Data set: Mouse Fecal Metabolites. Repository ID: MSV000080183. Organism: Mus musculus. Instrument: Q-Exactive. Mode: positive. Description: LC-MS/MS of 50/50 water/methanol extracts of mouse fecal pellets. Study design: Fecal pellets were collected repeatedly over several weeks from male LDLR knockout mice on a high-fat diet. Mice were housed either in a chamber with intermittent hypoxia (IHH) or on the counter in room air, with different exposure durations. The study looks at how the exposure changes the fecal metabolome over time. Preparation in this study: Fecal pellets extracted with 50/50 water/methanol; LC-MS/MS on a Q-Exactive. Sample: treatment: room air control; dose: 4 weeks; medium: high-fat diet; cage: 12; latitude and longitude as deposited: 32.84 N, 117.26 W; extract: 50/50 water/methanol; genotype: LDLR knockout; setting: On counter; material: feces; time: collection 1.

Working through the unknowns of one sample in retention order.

MsmsSpectrum(title="S1", parent_mz=280.1755, charge="1+", retention_time_s=104, mz=[69.070,70.065,72.081,84.044,84.081,86.096,114.067,116.072,120.081,129.102,130.087,134.081,136.076,236.179], intensity=[18,51,54,20,65,100,14,23,72,35,17,17,28,12], ion=["C5H9+","C4H8N+","C4H10N+","C4H6NO+","C5H10N+","C5H12N+","","","C8H10N+","","C6H12NO2+","C5H12NO3+","C8H10NO+",""])
Ion formula probably C12H26NO6+. Another ion of the same compound would help confirm this. (p = 0.77)

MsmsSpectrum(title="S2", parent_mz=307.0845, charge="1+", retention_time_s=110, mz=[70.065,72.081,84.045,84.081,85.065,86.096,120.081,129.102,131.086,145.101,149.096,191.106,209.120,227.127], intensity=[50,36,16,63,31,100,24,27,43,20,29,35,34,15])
Neutral losses: SO3 to 227.127. By mass alone: 145.101 C11H13+, 131.086 C10H11+, 120.081 C8H10N+, 86.096 C5H12N+, 84.081 C5H10N+, 84.045 C4H6NO+, 72.081 C4H10N+, 70.065 C4H8N+. Candidate ion formulas, none certain: C15H16ClN2O3+ 0.25. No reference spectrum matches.

MsmsSpectrum(title="S3", parent_mz=556.3016, charge="1+", retention_time_s=114, mz=[70.065,72.081,74.060,84.044,84.082,86.096,116.071,129.104,200.140,209.095,213.124,227.102,228.135,230.114], intensity=[99,46,18,11,15,36,23,13,32,15,100,12,20,57], ion=["C4H8N+","C4H10N+","C3H8NO+","C4H6NO+","C5H10N+","C5H12N+","C5H10NO2+","","C9H18N3O2+","C15H13O+","C10H17N2O3+","C10H15N2O4+","C10H18N3O3+","C9H16N3O4+"])
Ion formula probably C25H42N5O9+. Another ion of the same compound would help confirm this. (p = 0.58)

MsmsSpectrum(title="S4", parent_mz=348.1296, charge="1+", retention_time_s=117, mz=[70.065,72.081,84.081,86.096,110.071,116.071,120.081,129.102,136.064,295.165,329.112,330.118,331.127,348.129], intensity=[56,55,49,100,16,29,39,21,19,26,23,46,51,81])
Neutral losses: H2O to 330.118. By mass alone: 120.081 C8H10N+, 116.071 C5H10NO2+, 86.096 C5H12N+, 84.081 C5H10N+, 72.081 C4H10N+, 70.065 C4H8N+. Formula: undetermined. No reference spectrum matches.

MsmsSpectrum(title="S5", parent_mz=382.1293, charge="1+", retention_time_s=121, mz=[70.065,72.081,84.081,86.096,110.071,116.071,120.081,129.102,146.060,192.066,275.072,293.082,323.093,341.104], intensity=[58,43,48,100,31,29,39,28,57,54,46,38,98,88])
By mass alone: 120.081 C8H10N+, 116.071 C5H10NO2+, 86.096 C5H12N+, 84.081 C5H10N+, 72.081 C4H10N+, 70.065 C4H8N+. Formula: undetermined. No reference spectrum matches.

MsmsSpectrum(title="S6", parent_mz=304.2108, charge="1+", retention_time_s=122, mz=[70.065,72.081,84.081,86.096,151.112,159.092,188.071,193.122,205.097,233.153,251.164,269.174,270.177,287.138], intensity=[11,78,13,19,10,22,63,13,45,29,24,100,20,14], ion=["","","","","C10H15O+","","","C12H17O2+","","C15H21O2+","C15H23O3+","C15H25O4+","",""])
Ion formula C15H30NO5+; adduct and structure open. A better scan would help confirm this. (p = 0.93)

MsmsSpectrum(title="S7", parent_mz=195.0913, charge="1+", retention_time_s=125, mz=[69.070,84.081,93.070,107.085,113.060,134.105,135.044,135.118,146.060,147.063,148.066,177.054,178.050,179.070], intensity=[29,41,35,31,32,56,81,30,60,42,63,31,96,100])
By mass alone: 84.081 C5H10N+, 69.070 C5H9+. Formula: undetermined. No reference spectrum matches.

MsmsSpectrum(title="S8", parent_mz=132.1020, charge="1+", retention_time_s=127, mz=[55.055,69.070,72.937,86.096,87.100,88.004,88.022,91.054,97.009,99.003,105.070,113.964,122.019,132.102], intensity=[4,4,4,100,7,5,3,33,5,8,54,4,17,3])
C6H14NO2+; most likely C6H13NO2 as [M+H]+. No structure assigned. Much of the strong signal is not assigned to this ion.

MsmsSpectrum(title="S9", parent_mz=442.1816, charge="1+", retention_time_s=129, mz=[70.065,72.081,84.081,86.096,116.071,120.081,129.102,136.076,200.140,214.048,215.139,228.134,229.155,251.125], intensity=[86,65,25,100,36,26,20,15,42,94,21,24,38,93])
By mass alone: 120.081 C8H10N+, 116.071 C5H10NO2+, 86.096 C5H12N+, 84.081 C5H10N+, 72.081 C4H10N+, 70.065 C4H8N+. Candidate ion formulas, none certain: C19H28N3O9+ 0.16. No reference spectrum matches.

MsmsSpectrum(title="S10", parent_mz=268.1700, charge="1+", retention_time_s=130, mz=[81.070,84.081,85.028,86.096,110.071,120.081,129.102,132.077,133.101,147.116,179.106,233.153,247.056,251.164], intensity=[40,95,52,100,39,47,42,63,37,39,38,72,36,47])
By mass alone: 133.101 C10H13+, 120.081 C8H10N+, 86.096 C5H12N+, 84.081 C5H10N+, 81.070 C6H9+. Formula: undetermined. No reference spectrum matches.

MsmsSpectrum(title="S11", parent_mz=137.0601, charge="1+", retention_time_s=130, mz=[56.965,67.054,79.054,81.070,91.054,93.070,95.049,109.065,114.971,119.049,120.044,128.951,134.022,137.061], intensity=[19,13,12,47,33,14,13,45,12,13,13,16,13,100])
Neutral losses: H2O to 119.049, CO to 109.065, CO2 to 93.070, CH2O2 to 91.054. By mass alone: 93.070 C7H9+, 91.054 C7H7+, 81.070 C6H9+, 79.054 C6H7+, 67.054 C5H7+. Formula: undetermined. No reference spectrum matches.

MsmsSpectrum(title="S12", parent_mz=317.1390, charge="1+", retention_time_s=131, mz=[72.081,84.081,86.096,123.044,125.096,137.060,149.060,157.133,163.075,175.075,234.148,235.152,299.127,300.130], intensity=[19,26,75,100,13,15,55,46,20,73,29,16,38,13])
By mass alone: 86.096 C5H12N+, 84.081 C5H10N+, 72.081 C4H10N+. Candidate ion formulas, none certain: C12H22N4O4P+ 0.09. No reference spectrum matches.

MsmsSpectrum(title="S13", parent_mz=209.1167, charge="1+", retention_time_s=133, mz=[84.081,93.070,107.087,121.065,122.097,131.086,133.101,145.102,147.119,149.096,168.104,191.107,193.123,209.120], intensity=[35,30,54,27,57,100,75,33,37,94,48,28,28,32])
Neutral losses: H2O to 191.107, C2H4O2 to 149.096, CH2O2 + H2O to 145.102. By mass alone: 145.102 C11H13+, 133.101 C10H13+, 131.086 C10H11+, 107.087 C8H11+, 93.070 C7H9+, 84.081 C5H10N+. Formula: undetermined. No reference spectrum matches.

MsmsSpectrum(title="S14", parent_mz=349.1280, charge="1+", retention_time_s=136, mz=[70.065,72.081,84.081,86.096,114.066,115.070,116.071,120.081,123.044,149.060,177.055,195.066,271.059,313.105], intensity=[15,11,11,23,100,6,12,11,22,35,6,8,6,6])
By mass alone: 120.081 C8H10N+, 116.071 C5H10NO2+, 86.096 C5H12N+, 84.081 C5H10N+, 72.081 C4H10N+, 70.065 C4H8N+. Formula: undetermined. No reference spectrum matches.

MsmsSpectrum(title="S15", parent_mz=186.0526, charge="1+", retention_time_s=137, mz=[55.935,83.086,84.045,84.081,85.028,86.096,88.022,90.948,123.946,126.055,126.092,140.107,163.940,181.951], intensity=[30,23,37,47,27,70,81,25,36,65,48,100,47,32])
Ion formula probably C9H9NNaO2+. Another ion of the same compound would help confirm this. Much of the strong signal is not assigned to this ion.

MsmsSpectrum(title="S16", parent_mz=181.1223, charge="1+", retention_time_s=139, mz=[81.070,93.070,109.101,113.964,119.086,121.101,122.106,131.974,136.076,137.096,141.959,150.044,159.049,159.969], intensity=[10,8,16,43,14,100,12,23,9,9,10,10,16,9], ion=["C6H9+","C7H9+","C8H13+","","C9H11+","C9H13+","","","","C9H13O+","","","",""])
C11H17O2+; most likely C11H16O2 as [M+H]+. No structure assigned. (p = 0.73)

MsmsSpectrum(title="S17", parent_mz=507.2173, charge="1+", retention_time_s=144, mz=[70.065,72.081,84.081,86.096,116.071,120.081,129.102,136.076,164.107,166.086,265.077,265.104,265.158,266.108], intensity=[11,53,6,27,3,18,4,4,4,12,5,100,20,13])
By mass alone: 120.081 C8H10N+, 86.096 C5H12N+, 84.081 C5H10N+, 72.081 C4H10N+, 70.065 C4H8N+. Candidate ion formulas, none certain: C21H35N2O12+ 0.21. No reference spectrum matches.

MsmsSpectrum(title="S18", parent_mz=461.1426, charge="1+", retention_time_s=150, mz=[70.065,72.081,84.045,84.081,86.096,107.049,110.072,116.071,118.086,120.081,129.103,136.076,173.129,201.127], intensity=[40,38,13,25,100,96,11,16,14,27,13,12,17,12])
By mass alone: 120.081 C8H10N+, 118.086 C5H12NO2+, 116.071 C5H10NO2+, 86.096 C5H12N+, 84.081 C5H10N+, 84.045 C4H6NO+, 72.081 C4H10N+, 70.065 C4H8N+. Candidate ion formulas, none certain: C18H25N2O12+ 0.09. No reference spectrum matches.

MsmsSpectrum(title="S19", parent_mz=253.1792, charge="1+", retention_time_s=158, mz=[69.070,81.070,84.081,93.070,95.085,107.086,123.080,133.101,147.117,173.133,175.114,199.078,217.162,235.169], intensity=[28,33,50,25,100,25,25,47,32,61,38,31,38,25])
Neutral losses: H2O to 235.169. By mass alone: 147.117 C11H15+, 133.101 C10H13+, 107.086 C8H11+, 95.085 C7H11+, 93.070 C7H9+, 81.070 C6H9+, 69.070 C5H9+. Formula: undetermined. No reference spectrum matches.

MsmsSpectrum(title="S20", parent_mz=232.1090, charge="1+", retention_time_s=160, mz=[72.081,84.081,86.097,139.087,186.094,188.118,189.122,201.115,204.102,214.097,215.101,216.138,218.120,232.110], intensity=[12,7,8,12,7,60,10,33,14,100,17,49,7,22], ion=["C4H10N+","C5H10N+","","C7H11N2O+","","C11H14N3+","","","","C12H12N3O+","","","","C12H14N3O2+ (precursor)"])
Ion formula probably C12H14N3O2+. (p = 0.55)

MsmsSpectrum(title="S21", parent_mz=189.0760, charge="1+", retention_time_s=161, mz=[72.082,83.049,84.082,85.028,86.033,86.097,111.044,116.967,127.041,129.055,139.982,148.076,162.055,167.977], intensity=[5,10,6,100,5,4,14,5,6,13,9,11,22,12], ion=["","C5H7O+","","C4H5O2+","","","C6H7O2+","","","C6H9O3+","","","",""])
Ion formula probably C8H13O5+. (p = 0.77).
Ranked candidates for C8H14O6 [M+H-H2O]+: 2-O-acetyl-rhamnose, CC(=O)OC1C(O)OC(C)C(O)C1O: 0.14; something else: 0.86

MsmsSpectrum(title="S22", parent_mz=255.0974, charge="1+", retention_time_s=161, mz=[81.070,84.081,86.097,95.086,138.019,147.081,149.060,192.065,210.076,211.028,211.079,229.042,238.071,239.078], intensity=[17,19,18,19,28,22,23,47,100,18,19,19,87,16], ion=["C6H9+","C5H10N+","C5H12N+","C7H11+","C6H4NO3+","C10H11O+","C9H9O2+","C10H10NO3+","C10H12NO4+","","","","C11H12NO5+","C11H13NO5+•"])
Ion formula probably C11H15N2O5+. (p = 0.84)

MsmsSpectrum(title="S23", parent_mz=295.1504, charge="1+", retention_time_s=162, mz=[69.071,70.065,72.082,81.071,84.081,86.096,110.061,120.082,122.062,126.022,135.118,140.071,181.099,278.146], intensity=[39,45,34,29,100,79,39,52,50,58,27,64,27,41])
By mass alone: 110.061 C6H8NO+, 86.096 C5H12N+, 84.081 C5H10N+, 81.071 C6H9+, 72.082 C4H10N+, 70.065 C4H8N+, 69.071 C5H9+. Formula: undetermined. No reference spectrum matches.

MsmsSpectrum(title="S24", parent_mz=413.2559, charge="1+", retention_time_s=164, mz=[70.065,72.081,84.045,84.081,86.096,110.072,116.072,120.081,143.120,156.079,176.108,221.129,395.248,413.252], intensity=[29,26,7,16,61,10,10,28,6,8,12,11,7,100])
Neutral losses: H2O to 395.248. By mass alone: 120.081 C8H10N+, 86.096 C5H12N+, 84.081 C5H10N+, 84.045 C4H6NO+, 72.081 C4H10N+, 70.065 C4H8N+. Formula: undetermined. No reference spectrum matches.

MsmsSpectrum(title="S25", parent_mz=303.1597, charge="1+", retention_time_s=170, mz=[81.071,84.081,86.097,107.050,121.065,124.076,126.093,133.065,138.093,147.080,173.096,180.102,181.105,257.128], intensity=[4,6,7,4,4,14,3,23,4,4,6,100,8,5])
Ion formula probably C18H23O4+. Another ion of the same compound would help confirm this. Much of the strong signal is not assigned to this ion.

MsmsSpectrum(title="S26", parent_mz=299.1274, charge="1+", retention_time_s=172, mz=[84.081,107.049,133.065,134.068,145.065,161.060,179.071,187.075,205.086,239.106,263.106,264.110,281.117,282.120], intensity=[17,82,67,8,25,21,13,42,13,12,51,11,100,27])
Neutral losses: H2O to 281.117, 2 H2O to 263.106, C2H4O2 to 239.106. By mass alone: 84.081 C5H10N+. Formula: undetermined. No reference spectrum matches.

MsmsSpectrum(title="S27", parent_mz=443.2560, charge="1+", retention_time_s=173, mz=[70.065,72.081,86.097,107.049,120.081,130.123,206.118,250.143,267.169,277.190,278.179,295.201,345.184,443.257], intensity=[17,29,37,20,18,53,100,25,21,27,15,27,16,21], ion=["C4H8N+","C4H10N+","C5H12N+","C7H7O+","C8H10N+","C7H16NO+","C12H16NO2+","C14H20NO3+","C14H23N2O3+","C16H25N2O2+","C19H22N2+•","C16H27N2O3+","C24H25O2+","C25H35N2O5+ (precursor)"])
C25H35N2O5+; most likely C25H34N2O5 as [M+H]+. No structure assigned. (p = 0.77).
Ranked candidates for C25H34N2O5 [M+H]+: O=C(CCc1ccc(O)cc1)NCCCN(CCCCO)C(=O)CCc1ccc(O)cc1 (in silico): 0.18; something else: 0.82

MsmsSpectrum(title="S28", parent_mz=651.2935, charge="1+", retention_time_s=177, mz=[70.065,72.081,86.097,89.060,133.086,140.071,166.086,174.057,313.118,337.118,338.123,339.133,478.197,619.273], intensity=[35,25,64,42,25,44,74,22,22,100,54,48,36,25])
By mass alone: 89.060 C4H9O2+, 86.097 C5H12N+, 72.081 C4H10N+, 70.065 C4H8N+. Formula: undetermined. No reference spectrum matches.

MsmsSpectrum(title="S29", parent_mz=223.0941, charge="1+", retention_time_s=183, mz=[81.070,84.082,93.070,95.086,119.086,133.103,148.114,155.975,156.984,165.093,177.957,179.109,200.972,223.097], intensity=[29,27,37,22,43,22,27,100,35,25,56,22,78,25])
By mass alone: 95.086 C7H11+, 93.070 C7H9+, 81.070 C6H9+. Formula: undetermined. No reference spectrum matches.
